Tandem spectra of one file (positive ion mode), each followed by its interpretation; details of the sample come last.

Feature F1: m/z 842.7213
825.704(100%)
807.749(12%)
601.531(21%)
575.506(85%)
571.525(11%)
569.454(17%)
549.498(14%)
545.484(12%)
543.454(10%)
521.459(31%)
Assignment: Tentative composition C53H96NO6+. Retention 26.7 min.

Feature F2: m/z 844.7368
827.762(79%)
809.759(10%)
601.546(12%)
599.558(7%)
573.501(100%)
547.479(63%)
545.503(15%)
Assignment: Ion formula C53H98NO6+; adduct and structure open. Retention 26.7 min.

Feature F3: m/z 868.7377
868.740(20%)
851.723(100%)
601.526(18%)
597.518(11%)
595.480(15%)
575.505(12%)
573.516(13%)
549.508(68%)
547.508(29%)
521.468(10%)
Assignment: Tentative composition C55H98NO6+. Retention 26.8 min.

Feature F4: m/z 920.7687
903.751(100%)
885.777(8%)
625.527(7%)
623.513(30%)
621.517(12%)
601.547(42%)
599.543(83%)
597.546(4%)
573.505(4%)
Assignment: Ion formula C59H102NO6+; adduct and structure open. A better scan would help confirm this. Retention 26.8 min.

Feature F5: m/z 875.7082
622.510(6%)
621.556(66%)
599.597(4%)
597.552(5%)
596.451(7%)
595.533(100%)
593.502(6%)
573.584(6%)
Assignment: Ion formula C55H96NaO6+; adduct and structure open. A better scan would help confirm this. Retention 26.8 min.

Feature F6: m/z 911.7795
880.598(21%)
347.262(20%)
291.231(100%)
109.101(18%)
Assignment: Tentative composition C57H103N2O6+. Another ion of the same compound would help confirm this. (p = 0.55). Retention 26.9 min.
Annotated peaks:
- 109.101: C8H13+
- 291.231: C19H31O2+
- 347.262: C25H33N+•

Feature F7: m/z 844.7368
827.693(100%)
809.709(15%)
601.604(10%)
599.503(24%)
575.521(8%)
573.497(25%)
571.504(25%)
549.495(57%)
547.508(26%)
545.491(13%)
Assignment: Ion formula C53H98NO6+; adduct and structure open. A better scan would help confirm this. Retention 26.9 min.

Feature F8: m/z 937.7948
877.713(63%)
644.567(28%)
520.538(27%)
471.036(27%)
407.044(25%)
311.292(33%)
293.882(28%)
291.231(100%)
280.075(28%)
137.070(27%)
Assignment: Tentative composition C59H105N2O6+. Another ion of the same compound would help confirm this. Retention 26.9 min.

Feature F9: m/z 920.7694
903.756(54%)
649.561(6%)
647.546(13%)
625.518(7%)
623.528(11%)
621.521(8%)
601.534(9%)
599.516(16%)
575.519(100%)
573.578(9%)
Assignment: Tentative composition C59H102NO6+. Retention 27.0 min.
Annotated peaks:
- 575.519: C41H67O+
- 599.516: C43H67O+
- 601.534: C43H69O+
- 621.521: C42H69O3+
- 623.528: C41H69NO3+•
- 625.518: C41H69O4+
- 647.546: C40H73NO5+•

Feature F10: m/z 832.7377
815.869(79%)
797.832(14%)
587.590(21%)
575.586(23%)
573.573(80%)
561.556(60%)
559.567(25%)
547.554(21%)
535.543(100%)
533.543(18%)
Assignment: Tentative composition C52H98NO6+. Retention 27.1 min.

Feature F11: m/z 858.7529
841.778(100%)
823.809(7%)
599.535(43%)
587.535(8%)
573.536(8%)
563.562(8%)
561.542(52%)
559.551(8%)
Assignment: Tentative composition C54H100NO6+. Some main peaks are unassigned, so the spectrum may be mixed. Retention 27.1 min.

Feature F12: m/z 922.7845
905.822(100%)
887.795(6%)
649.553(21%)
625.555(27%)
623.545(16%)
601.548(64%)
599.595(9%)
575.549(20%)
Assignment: Ion formula C59H104NO6+; adduct and structure open. A better scan would help confirm this. Retention 27.2 min.

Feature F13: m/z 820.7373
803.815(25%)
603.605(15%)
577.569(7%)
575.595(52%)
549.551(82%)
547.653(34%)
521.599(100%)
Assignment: Ion formula C51H98NO6+; adduct and structure open. A better scan would help confirm this. Retention 27.2 min.

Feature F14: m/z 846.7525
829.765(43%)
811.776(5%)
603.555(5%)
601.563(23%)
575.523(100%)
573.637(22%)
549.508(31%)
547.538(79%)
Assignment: Tentative composition C53H100NO6+. Retention 27.2 min.

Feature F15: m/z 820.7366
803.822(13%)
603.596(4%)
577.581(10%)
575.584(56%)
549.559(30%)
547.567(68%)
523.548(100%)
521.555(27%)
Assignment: Ion formula C51H98NO6+; adduct and structure open. A better scan would help confirm this. Retention 27.3 min.

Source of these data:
Sample origin: Homo sapiens
MS platform: LTQ Velos ETD
Run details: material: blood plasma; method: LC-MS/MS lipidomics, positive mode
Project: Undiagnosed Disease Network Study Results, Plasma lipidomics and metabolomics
